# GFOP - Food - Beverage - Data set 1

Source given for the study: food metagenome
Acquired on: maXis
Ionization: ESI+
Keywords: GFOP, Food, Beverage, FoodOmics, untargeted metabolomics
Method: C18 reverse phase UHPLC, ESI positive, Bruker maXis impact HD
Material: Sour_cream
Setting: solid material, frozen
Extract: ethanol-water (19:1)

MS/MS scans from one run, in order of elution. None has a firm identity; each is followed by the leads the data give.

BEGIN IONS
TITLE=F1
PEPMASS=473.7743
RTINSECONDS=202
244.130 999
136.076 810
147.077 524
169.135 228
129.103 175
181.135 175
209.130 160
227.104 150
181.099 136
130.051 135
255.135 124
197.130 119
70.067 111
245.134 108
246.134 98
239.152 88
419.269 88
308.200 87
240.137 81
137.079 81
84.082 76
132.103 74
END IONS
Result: Small ions: 169.135 C9H17N2O+, 136.076 C8H10NO+, 132.103 C6H14NO2+, 129.103 C6H13N2O+. Often a marker: 136.076 (tyrosine immonium); isomers are possible. No confident formula. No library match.

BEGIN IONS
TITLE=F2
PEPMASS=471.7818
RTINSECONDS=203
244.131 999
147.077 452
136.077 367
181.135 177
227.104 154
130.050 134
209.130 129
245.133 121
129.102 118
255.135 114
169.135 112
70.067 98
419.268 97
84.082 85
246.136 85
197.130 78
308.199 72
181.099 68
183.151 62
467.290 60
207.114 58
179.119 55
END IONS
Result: Small ions: 147.077 C5H11N2O3+, 136.077 C8H10NO+, 130.050 C5H8NO3+, 129.102 C6H13N2O+. Often a marker: 136.077 (tyrosine immonium); isomers are possible. No confident formula. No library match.

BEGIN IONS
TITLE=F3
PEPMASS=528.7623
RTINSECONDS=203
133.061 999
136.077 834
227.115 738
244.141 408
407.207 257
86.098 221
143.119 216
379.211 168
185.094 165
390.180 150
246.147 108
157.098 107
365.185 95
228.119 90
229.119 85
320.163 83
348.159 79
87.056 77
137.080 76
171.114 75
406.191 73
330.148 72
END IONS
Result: Small ions: 136.077 C8H10NO+. Often a marker: 136.077 (tyrosine immonium); isomers are possible. No confident formula. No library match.
